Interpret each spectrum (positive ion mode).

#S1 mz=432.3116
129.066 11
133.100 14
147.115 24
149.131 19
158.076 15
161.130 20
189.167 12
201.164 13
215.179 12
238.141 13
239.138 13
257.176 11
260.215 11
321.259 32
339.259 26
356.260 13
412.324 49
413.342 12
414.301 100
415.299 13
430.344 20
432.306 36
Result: The ion is C26H42NO4+. RT 265 s.

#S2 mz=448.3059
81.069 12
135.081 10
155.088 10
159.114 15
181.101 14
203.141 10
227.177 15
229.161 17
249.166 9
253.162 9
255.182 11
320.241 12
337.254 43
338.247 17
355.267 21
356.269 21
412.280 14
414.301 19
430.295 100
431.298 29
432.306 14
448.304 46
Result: Likely formula C26H41NO5 ([M+H]+, ion C26H42NO5+). RT 266 s.

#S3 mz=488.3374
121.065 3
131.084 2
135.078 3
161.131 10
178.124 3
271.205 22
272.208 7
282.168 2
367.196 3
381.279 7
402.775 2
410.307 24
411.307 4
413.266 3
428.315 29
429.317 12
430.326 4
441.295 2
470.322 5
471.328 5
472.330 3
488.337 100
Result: The ion is C29H46NO5+. A better scan would help confirm this. RT 266 s.
Peak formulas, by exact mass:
  488.337: C29H46NO5+ precursor
  428.315: C27H42NO3+ loss of C2H4O2
  413.266: C26H37O4+ loss of C3H9NO
  410.307: C27H40NO2+ loss of C2H6O3
  381.279: C26H37O2+
  271.205: C19H27O+
  121.065: C8H9O+

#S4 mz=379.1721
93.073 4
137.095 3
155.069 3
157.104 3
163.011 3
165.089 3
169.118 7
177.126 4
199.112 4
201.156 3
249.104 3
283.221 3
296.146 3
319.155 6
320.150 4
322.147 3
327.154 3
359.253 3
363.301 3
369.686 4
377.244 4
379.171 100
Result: Best ion formula, uncertain: C18H28NaO7+. A better scan would help confirm this. RT 269 s.

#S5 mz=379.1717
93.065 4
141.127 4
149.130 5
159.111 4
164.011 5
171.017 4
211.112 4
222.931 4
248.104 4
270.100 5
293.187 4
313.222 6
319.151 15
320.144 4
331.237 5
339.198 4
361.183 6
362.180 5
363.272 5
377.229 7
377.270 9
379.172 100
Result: Best ion formula, uncertain: C18H28NaO7+. A better scan would help confirm this. RT 270 s.

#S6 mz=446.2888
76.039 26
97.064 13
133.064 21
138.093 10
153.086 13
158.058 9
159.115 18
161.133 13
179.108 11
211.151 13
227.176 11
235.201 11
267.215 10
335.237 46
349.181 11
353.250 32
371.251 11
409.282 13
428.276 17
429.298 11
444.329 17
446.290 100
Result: Best ion formula, uncertain: C26H40NO5+. RT 270 s.

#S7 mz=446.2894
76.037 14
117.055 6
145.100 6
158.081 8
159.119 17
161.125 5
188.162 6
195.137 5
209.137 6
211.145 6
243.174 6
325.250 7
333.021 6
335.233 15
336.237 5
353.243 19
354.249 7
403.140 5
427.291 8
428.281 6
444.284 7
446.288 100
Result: The ion is C26H40NO5+. RT 272 s.

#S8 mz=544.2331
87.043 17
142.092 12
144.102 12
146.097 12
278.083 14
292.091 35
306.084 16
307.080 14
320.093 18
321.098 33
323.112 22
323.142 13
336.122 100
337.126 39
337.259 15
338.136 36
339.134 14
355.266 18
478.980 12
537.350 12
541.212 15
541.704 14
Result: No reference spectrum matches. Tentative formulas, best first: C27H39NNaO7S+ 0.12. Low-mass fragments fit 146.097 C10H12N+, 87.043 C4H7O2+. RT 272 s.

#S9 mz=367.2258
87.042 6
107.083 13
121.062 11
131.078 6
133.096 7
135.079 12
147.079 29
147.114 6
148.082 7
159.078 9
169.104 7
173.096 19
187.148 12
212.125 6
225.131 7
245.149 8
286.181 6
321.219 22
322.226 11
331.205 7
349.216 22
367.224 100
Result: Best ion formula, uncertain: C24H31O3+. RT 273 s.

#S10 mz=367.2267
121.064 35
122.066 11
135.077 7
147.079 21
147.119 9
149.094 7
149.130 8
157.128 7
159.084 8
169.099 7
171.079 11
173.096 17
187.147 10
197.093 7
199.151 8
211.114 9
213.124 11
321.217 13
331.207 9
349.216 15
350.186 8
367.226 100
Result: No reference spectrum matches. No formula scored well. Neutral losses: H2O to 349.216, 2 H2O to 331.207. RT 274 s.

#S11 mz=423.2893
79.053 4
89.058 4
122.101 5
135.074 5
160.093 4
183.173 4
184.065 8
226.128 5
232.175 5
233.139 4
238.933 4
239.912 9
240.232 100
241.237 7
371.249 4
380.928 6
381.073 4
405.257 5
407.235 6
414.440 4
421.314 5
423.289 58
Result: Likely CCCCCCCCCCCC(=O)NCCC[N+](C)(C)CC(O)CS(=O)(=O)[O-] or a close isomer (C20H42N2O5S, [M+H]+). RT 274 s.
Peak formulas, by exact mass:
  423.289: C20H43N2O5S+ precursor
  240.232: C15H30NO+
Structure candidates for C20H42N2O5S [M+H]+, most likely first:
  0.71 CCCCCCCCCCCC(=O)NCCC[N+](C)(C)CC(O)CS(=O)(=O)[O-]
  0.29 something else

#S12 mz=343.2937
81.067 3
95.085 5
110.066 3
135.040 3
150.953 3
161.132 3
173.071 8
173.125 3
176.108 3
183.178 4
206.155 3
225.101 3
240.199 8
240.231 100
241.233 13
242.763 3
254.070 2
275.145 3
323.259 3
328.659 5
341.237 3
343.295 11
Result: The ion is C19H39N2O3+. A better scan would help confirm this. RT 277 s.
Peak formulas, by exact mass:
  343.295: C19H39N2O3+ precursor
  240.231: C15H30NO+
  95.085: C7H11+

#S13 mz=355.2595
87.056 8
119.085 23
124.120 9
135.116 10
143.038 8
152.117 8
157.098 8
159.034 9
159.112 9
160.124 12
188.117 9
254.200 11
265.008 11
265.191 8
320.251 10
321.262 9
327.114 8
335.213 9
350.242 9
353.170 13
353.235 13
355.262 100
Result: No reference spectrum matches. No formula scored well. Low-mass fragments fit 135.116 C10H15+, 119.085 C9H11+, 87.056 C3H7N2O+. RT 277 s.

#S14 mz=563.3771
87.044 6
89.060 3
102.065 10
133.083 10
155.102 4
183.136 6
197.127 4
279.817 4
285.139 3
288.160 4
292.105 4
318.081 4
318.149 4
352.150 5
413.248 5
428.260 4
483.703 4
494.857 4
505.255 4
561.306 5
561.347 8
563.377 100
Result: Best ion formula, uncertain: C27H56NaO10+. Another ion of the same compound would help confirm this. RT 278 s.

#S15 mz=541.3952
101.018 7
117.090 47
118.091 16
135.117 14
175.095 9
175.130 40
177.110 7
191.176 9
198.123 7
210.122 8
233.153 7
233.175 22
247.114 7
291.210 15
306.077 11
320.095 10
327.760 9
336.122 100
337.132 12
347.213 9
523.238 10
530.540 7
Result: Best ion formula, uncertain: C27H57O10+. Much of the strong signal is not assigned to this ion. RT 279 s.

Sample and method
Organism or sample type: Homo sapiens
Acquired on: maXis impact HD
Sample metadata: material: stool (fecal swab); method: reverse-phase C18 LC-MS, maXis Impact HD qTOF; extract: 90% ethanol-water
Dataset: American Gut Phase 1 - Metabolomics
